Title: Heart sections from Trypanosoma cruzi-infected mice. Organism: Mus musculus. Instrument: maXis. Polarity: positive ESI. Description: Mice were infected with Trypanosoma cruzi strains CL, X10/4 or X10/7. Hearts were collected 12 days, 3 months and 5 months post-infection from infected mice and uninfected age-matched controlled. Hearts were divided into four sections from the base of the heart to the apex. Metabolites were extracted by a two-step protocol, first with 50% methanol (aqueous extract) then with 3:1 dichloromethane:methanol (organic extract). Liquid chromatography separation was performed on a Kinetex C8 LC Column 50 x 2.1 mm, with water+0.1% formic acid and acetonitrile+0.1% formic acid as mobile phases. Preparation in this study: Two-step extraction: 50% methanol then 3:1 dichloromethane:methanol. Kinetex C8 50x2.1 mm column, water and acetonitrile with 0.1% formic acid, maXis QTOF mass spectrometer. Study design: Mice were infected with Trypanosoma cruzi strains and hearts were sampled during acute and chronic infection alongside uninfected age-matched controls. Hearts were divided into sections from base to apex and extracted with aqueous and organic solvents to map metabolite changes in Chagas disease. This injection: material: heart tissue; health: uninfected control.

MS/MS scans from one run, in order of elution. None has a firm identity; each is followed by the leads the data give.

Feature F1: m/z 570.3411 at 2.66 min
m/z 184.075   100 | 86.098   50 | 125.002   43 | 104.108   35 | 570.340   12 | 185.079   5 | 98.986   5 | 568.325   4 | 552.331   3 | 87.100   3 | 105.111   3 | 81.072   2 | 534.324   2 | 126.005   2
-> By mass alone: 104.108 C5H14NO+, 86.098 C5H12N+. Commonly read as 104.108 (choline), though other structures fit. Candidate ion formulas, none certain: C31H49NNaO7+ (score 0.29, explains 87%).

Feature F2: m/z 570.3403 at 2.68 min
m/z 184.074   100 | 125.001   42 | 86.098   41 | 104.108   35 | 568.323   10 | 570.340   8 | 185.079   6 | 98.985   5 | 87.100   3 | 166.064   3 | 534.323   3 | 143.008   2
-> By mass alone: 104.108 C5H14NO+, 86.098 C5H12N+. Commonly read as 104.108 (choline), though other structures fit. Candidate ion formulas, none certain: C31H49NNaO7+ (score 0.40, explains 95%).

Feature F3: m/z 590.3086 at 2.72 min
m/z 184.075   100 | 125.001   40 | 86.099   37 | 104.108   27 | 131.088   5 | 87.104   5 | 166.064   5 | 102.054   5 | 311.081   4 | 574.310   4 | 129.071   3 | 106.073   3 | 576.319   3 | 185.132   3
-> Tentative composition C26H50NNaO10P+. Another ion of the same compound would help confirm this.

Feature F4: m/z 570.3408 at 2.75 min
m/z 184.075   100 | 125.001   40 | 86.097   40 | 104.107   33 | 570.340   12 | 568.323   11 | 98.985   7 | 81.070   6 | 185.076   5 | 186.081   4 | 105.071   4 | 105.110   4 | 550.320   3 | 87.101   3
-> By mass alone: 104.107 C5H14NO+, 86.097 C5H12N+. Commonly read as 104.107 (choline), though other structures fit.

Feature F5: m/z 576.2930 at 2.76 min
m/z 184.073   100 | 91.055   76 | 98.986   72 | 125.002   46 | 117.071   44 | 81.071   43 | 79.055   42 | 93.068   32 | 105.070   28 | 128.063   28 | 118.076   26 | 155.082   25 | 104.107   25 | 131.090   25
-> By mass alone: 117.071 C9H9+, 104.107 C5H14NO+, 81.071 C6H9+, 79.055 C6H7+. Commonly read as 104.107 (choline), though other structures fit. Candidate ion formulas, none certain: C32H43NNaO7+ (score 0.11, explains 92%).

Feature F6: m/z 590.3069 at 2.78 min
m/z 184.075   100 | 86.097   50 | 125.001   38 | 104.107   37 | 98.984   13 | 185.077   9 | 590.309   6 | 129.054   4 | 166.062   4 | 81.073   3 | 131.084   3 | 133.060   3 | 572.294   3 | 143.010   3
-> Tentative composition C28H49NO10P+.

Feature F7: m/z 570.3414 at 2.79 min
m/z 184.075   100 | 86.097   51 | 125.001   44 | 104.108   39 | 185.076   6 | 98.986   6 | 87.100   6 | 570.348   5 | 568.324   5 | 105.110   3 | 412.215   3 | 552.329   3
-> By mass alone: 104.108 C5H14NO+, 86.097 C5H12N+. Commonly read as 104.108 (choline), though other structures fit. Candidate ion formulas, none certain: C26H53NO10P+ (score 0.67, explains 88%); C31H49NNaO7+ (score 0.16, explains 88%). Top candidate: [M+H]+ of C26H52NO10P.

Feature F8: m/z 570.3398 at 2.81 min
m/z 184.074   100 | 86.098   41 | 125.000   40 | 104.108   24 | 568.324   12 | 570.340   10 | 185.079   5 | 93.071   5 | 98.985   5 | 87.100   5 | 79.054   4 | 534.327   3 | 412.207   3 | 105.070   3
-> By mass alone: 104.108 C5H14NO+, 86.098 C5H12N+. Commonly read as 104.108 (choline), though other structures fit. Candidate ion formulas, none certain: C31H49NNaO7+ (score 0.30, explains 88%).

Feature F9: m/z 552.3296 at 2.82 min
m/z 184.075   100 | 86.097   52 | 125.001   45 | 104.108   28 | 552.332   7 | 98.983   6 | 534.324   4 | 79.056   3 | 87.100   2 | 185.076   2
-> A weak lead: PC 18:1;O, C26H50NO9P, [M+H]+.

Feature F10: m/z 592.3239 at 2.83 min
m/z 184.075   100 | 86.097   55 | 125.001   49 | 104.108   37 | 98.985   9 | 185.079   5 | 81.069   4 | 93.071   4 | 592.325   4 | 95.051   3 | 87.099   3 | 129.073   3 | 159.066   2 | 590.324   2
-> Tentatively 2-(prostaglandin H2)-glycero-3-phosphocholine, CCCCCC(O)C=CC1C2CC(OO2)C1CC=CCCCC(=O)OC(CO)COP(=O)([O-])OCC[N+](C)(C)C or a related isomer (C28H50NO10P, [M+H]+).
Chance of each structure for C28H50NO10P [M+H]+: 2-(prostaglandin H2)-glycero-3-phosphocholine, CCCCCC(O)C=CC1C2CC(OO2)C1CC=CCCCC(=O)OC(CO)COP(=O)([O-])OCC[N+](C)(C)C 16%; 2-(prostaglandin E2)-glycero-3-phosphocholine, CCCCCC(O)C=CC1C(O)CC(=O)C1CC=CCCCC(=O)OC(CO)COP(=O)([O-])OCC[N+](C)(C)C 12%; other 72%

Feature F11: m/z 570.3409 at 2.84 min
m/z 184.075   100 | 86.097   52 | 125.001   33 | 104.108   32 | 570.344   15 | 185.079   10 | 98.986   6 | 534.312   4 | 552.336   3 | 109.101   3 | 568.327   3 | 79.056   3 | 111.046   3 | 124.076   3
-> By mass alone: 104.108 C5H14NO+, 86.097 C5H12N+. Commonly read as 104.108 (choline), though other structures fit. Candidate ion formulas, none certain: C31H49NNaO7+ (score 0.13, explains 91%).

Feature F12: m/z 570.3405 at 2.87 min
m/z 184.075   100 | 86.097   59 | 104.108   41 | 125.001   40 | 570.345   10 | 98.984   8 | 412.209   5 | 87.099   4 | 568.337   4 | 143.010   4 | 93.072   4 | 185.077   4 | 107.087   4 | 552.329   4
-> By mass alone: 104.108 C5H14NO+, 86.097 C5H12N+. Commonly read as 104.108 (choline), though other structures fit. Candidate ion formulas, none certain: C31H49NNaO7+ (score 0.28, explains 84%).

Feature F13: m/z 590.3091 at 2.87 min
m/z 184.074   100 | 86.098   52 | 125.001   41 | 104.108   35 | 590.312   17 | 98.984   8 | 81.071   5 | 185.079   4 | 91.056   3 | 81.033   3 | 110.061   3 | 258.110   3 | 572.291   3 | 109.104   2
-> Tentative composition C28H49NO10P+.

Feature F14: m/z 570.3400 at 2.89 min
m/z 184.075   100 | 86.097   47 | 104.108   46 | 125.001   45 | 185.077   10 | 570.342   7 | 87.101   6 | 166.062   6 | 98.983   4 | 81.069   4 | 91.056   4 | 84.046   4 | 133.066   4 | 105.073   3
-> By mass alone: 104.108 C5H14NO+, 86.097 C5H12N+. Commonly read as 104.108 (choline), though other structures fit. Candidate ion formulas, none certain: C31H49NNaO7+ (score 0.10, explains 85%).

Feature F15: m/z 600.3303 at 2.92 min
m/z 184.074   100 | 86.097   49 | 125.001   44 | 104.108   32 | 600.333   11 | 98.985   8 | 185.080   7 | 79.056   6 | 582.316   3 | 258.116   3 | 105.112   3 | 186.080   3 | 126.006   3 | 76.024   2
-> Ion C30H51NO9P+, likely [M+H]+ of C30H50NO9P; structure open.

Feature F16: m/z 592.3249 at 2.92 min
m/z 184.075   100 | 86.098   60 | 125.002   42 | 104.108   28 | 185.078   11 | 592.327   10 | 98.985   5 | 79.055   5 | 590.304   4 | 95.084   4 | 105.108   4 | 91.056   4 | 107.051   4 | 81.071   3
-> Tentatively 2-(prostaglandin H2)-glycero-3-phosphocholine, CCCCCC(O)C=CC1C2CC(OO2)C1CC=CCCCC(=O)OC(CO)COP(=O)([O-])OCC[N+](C)(C)C or a related isomer (C28H50NO10P, [M+H]+).
Chance of each structure for C28H50NO10P [M+H]+: 2-(prostaglandin H2)-glycero-3-phosphocholine, CCCCCC(O)C=CC1C2CC(OO2)C1CC=CCCCC(=O)OC(CO)COP(=O)([O-])OCC[N+](C)(C)C 16%; 2-(prostaglandin E2)-glycero-3-phosphocholine, CCCCCC(O)C=CC1C(O)CC(=O)C1CC=CCCCC(=O)OC(CO)COP(=O)([O-])OCC[N+](C)(C)C 12%; other 72%

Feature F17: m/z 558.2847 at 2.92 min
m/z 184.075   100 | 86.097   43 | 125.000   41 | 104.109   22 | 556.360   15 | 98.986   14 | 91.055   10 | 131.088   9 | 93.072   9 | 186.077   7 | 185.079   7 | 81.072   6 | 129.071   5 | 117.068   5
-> By mass alone: 129.071 C10H9+, 104.109 C5H14NO+, 93.072 C7H9+, 91.055 C7H7+, 86.097 C5H12N+. Commonly read as 104.109 (choline), though other structures fit.

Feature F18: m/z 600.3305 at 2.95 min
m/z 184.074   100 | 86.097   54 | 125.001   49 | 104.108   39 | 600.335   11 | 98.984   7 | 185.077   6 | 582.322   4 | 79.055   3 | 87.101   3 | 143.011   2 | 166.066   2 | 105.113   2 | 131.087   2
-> Ion C30H51NO9P+, likely [M+H]+ of C30H50NO9P; structure open.

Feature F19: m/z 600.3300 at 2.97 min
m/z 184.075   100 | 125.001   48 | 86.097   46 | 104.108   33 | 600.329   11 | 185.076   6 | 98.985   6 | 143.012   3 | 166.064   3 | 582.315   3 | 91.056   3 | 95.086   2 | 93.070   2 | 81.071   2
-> Ion C30H51NO9P+, likely [M+H]+ of C30H50NO9P; structure open. Likely class: Glycerophospholipids.

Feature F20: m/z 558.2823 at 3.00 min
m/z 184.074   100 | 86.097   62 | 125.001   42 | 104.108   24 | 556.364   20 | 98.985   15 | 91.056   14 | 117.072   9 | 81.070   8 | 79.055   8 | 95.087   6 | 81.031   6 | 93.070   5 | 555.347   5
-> By mass alone: 104.108 C5H14NO+, 95.087 C7H11+, 91.056 C7H7+, 86.097 C5H12N+, 79.055 C6H7+. Commonly read as 104.108 (choline), though other structures fit.

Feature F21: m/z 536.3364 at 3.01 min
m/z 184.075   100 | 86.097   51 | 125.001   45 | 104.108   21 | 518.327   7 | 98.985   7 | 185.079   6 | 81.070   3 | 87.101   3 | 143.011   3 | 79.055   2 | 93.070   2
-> Ion C26H51NO8P+, likely [M+H]+ of C26H50NO8P; structure open. Likely class: Glycerophospholipids.

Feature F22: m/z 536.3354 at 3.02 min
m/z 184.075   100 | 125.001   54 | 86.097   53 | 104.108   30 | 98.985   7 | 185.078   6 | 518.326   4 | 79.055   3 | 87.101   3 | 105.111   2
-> Ion C26H51NO8P+, likely [M+H]+ of C26H50NO8P; structure open.

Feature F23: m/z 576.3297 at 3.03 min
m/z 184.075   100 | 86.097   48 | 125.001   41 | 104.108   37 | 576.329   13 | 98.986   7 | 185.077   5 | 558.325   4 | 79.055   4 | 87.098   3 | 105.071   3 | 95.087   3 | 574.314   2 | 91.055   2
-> Ion C28H51NO9P+, likely [M+H]+ of C28H50NO9P; structure open.

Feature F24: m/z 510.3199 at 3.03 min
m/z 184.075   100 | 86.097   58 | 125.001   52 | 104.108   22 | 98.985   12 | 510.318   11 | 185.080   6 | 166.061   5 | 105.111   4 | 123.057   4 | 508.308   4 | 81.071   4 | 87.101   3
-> A weak lead: LPC 16:1;O, C24H48NO8P, [M+H]+.

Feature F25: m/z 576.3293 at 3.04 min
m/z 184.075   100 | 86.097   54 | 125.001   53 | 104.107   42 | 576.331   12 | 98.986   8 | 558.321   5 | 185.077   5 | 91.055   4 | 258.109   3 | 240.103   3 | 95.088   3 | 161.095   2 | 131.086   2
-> Ion C28H51NO9P+, likely [M+H]+ of C28H50NO9P; structure open.

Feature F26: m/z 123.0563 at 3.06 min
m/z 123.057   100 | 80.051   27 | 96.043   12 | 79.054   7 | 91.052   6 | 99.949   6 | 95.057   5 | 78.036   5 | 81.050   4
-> Mass differences fit HNCO to 80.051, CH3NO to 78.036. The ion is C6H7N2O+. A better scan would help confirm this.

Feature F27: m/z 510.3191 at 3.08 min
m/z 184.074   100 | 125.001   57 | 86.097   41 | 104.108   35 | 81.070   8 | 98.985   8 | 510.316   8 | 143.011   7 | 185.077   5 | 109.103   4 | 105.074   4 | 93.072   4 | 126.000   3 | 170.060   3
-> A weak lead: LPC 16:1;O, C24H48NO8P, [M+H]+.

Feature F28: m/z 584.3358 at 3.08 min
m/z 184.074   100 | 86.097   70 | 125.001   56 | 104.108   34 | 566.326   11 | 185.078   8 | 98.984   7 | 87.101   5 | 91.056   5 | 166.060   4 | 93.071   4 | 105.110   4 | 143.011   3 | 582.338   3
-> Mass differences fit H2O to 566.326. A weak lead: LPC 22:6;O, C30H50NO8P, [M+H]+.

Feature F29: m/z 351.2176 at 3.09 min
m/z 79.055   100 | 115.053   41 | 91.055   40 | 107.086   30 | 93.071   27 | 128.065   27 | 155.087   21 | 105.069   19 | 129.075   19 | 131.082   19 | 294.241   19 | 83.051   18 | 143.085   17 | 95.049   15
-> Ion C20H31O5+, likely [M+H]+ of C20H30O5; structure open.
